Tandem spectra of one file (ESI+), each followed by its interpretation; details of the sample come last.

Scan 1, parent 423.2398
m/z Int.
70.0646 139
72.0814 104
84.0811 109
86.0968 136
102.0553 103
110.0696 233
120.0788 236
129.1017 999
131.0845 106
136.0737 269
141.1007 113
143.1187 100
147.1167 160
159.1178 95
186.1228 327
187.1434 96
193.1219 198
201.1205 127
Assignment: By mass alone: 102.0553 C4H8NO2+, 86.0968 C5H12N+, 84.0811 C5H10N+, 72.0814 C4H10N+, 70.0646 C4H8N+. Tentative formulas, best first: C24H31N4O3+ (96% of fragment height). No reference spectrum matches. Observed at 3.3 min.

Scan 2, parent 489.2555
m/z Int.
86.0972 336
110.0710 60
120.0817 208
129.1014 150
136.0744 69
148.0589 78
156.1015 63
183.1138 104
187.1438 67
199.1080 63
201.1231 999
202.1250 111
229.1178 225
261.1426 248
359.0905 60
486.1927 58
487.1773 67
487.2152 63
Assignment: By mass alone: 86.0972 C5H12N+. Commonly read as 86.0972 (leucine or isoleucine immonium), though other structures fit. Formula: undetermined. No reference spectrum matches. Observed at 3.3 min.

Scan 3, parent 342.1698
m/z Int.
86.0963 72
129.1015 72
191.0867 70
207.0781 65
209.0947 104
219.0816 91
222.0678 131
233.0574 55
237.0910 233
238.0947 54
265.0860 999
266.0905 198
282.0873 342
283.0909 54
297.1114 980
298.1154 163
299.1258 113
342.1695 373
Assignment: Composition C20H24NO4+; not identified further. Likely class: Aporphines. Observed at 3.3 min.
Structure candidates for C20H23NO4 [M+H]+, most likely first: Magnoflorine, COc1cc2c3c(c1[O-])-c1c(ccc(OC)c1O)CC3[N+](C)(C)CC2, p=0.30 | something else, p=0.70
Fragment ions: m/z 86.0963 C5H12N+ | m/z 191.0867 C15H11+ | m/z 209.0947 C15H13O+ | m/z 237.0910 C16H13O2+ | m/z 265.0860 C17H13O3+ | m/z 297.1114 C18H17O4+ | m/z 299.1258 C18H19O4+ | m/z 342.1695 C20H24NO4+ precursor

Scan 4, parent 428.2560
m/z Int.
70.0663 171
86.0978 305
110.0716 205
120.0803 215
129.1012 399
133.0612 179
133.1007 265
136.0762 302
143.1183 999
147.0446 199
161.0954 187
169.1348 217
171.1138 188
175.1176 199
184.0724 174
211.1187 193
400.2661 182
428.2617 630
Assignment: By mass alone: 86.0978 C5H12N+, 70.0663 C4H8N+. Commonly read as 70.0663 (proline immonium), though other structures fit. Tentative formulas, best first: C21H38N3O4S+ (92% of fragment height); C24H34N3O4+ (87% of fragment height). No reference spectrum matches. Observed at 3.3 min.

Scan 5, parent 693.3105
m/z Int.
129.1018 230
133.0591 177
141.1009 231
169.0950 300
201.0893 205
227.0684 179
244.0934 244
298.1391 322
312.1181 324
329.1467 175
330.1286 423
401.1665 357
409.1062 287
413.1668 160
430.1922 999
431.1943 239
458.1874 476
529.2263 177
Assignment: Formula: undetermined. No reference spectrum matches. Observed at 3.4 min.

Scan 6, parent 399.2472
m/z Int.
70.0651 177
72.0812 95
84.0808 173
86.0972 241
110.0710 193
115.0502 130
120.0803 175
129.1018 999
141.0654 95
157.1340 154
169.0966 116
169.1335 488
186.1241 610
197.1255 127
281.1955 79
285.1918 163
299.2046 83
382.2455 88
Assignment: By mass alone: 86.0972 C5H12N+, 84.0808 C5H10N+, 72.0812 C4H10N+, 70.0651 C4H8N+. Commonly read as 86.0972 (leucine or isoleucine immonium), 84.0808 (lysine or pipecolate immonium), 70.0651 (proline immonium), though other structures fit. Tentative formulas, best first: C20H35N2O6+ (89% of fragment height). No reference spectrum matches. Observed at 3.4 min.

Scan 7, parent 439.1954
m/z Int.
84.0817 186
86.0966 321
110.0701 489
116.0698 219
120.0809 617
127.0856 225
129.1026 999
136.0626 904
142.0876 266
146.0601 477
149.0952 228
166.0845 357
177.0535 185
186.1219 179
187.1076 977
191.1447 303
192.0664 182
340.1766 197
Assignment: Ion C21H28N4NaO5+, likely [M+Na]+ of C21H28N4O5; structure open. Another ion of the same compound would help confirm this. Observed at 3.4 min.
Fragment ions: m/z 84.0817 C5H10N+ | m/z 86.0966 C5H12N+ | m/z 116.0698 C5H10NO2+ | m/z 120.0809 C8H10N+ | m/z 129.1026 C6H13N2O+ | m/z 142.0876 C7H12NO2+ | m/z 146.0601 C9H8NO+ | m/z 191.1447 C13H19O+ | m/z 192.0664 C10H10NO3+

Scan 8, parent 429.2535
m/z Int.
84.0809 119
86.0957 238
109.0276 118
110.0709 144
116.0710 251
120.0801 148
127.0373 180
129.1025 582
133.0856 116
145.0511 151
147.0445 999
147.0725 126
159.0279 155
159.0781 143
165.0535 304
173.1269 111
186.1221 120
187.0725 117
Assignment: By mass alone: 116.0710 C5H10NO2+, 86.0957 C5H12N+, 84.0809 C5H10N+. Commonly read as 86.0957 (leucine or isoleucine immonium), though other structures fit. Formula: undetermined. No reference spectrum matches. Observed at 3.5 min.

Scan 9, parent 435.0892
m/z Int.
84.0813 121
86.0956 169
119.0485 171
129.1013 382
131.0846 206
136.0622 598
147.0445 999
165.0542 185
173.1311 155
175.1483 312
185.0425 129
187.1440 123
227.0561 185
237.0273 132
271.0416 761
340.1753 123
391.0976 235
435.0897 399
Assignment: Mass differences fit CO2 to 391.0976. By mass alone: 86.0956 C5H12N+, 84.0813 C5H10N+. Commonly read as 86.0956 (leucine or isoleucine immonium), though other structures fit. Tentative formulas, best first: C15H19N2O13+ (96% of fragment height). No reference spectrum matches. Observed at 3.5 min.

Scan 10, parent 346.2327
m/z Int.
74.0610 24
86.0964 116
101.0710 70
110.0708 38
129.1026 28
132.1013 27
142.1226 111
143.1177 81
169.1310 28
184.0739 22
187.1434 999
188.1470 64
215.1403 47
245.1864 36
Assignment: Tentatively Thr-Leu-Ile, CCC(C)C(NC(=O)C(CC(C)C)NC(=O)C(N)C(C)O)C(=O)O or a related isomer (C16H31N3O5, [M+H]+). Likely class: Polypeptides. Observed at 3.5 min.
Structure candidates for C16H31N3O5 [M+H]+, most likely first: Thr-Ile-Leu, CCC(C)C(NC(=O)C(N)C(C)O)C(=O)NC(CC(C)C)C(=O)O, p=0.10 | Thr-Ile-Ile, CCC(C)C(NC(=O)C(NC(=O)C(N)C(C)O)C(C)CC)C(=O)O, p=0.08 | Thr-Leu-Ile, CCC(C)C(NC(=O)C(CC(C)C)NC(=O)C(N)C(C)O)C(=O)O, p=0.05 | Thr-Leu-Leu, CC(C)CC(NC(=O)C(CC(C)C)NC(=O)C(N)C(C)O)C(=O)O, p=0.04 | something else, p=0.73
Fragment ions: m/z 86.0964 C5H12N+ | m/z 101.0710 C4H9N2O+ | m/z 142.1226 C8H16NO+ | m/z 143.1177 C7H15N2O+ | m/z 187.1434 C9H19N2O2+ | m/z 215.1403 C10H19N2O3+

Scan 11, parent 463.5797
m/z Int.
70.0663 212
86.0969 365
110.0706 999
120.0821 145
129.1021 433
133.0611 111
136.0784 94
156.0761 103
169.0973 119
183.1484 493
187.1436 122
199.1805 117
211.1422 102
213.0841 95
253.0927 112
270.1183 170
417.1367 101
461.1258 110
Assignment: By mass alone: 86.0969 C5H12N+, 70.0663 C4H8N+. Commonly read as 86.0969 (leucine or isoleucine immonium), 70.0663 (proline immonium), though other structures fit. Formula: undetermined. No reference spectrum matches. Observed at 3.5 min.

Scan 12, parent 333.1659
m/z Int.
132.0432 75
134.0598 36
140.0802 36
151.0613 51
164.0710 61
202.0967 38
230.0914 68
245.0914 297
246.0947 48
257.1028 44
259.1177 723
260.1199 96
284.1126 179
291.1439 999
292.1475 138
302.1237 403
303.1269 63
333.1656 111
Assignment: Ion C15H21N6O3+, likely [M+H]+ of C15H20N6O3; structure open. Observed at 3.6 min.
Fragment ions: m/z 151.0613 C6H7N4O+ | m/z 164.0710 C9H10NO2+ | m/z 230.0914 C12H12N3O2+ | m/z 245.0914 C13H13N2O3+ | m/z 257.1028 C13H13N4O2+ | m/z 259.1177 C13H15N4O2+ | m/z 284.1126 C14H14N5O2+ | m/z 291.1439 C14H19N4O3+ | m/z 302.1237 C14H16N5O3+ | m/z 333.1656 C15H21N6O3+ precursor

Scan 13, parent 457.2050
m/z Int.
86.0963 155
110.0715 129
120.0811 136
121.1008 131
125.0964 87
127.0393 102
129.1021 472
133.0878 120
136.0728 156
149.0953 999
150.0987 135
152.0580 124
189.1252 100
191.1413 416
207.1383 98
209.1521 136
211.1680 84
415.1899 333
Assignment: By mass alone: 120.0811 C8H10N+, 86.0963 C5H12N+. Commonly read as 86.0963 (leucine or isoleucine immonium), though other structures fit. Formula: undetermined. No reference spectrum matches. Observed at 3.6 min.

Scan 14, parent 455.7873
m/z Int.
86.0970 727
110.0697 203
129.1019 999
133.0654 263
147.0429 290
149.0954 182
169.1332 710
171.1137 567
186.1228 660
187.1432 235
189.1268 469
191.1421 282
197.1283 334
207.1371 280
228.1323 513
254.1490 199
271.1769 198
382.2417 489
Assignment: By mass alone: 86.0970 C5H12N+. Commonly read as 86.0970 (leucine or isoleucine immonium), though other structures fit. Formula: undetermined. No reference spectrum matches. Observed at 3.7 min.

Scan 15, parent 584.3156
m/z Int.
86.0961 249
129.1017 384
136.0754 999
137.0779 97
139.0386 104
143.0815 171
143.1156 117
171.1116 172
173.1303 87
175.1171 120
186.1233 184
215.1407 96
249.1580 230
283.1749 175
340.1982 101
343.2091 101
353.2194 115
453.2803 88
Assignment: By mass alone: 86.0961 C5H12N+. Commonly read as 86.0961 (leucine or isoleucine immonium), though other structures fit. Formula: undetermined. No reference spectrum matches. Observed at 3.7 min.

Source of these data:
Source given for the study: food metagenome
Instrument: maXis
Material: food
Method: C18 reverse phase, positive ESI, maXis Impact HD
Extract: ethanol-water
Data set: GFOP - Food - Plate1-26;28
Accession: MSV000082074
